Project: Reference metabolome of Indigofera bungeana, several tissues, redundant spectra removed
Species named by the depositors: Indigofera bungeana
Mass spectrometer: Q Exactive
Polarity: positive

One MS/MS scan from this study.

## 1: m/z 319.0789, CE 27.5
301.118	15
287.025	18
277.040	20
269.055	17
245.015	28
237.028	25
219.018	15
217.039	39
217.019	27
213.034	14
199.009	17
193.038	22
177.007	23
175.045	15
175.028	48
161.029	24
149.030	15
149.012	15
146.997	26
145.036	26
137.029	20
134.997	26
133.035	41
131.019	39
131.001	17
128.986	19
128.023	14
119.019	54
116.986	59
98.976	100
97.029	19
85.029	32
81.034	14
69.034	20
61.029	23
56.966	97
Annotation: By mass alone: 97.029 C5H5O2+.
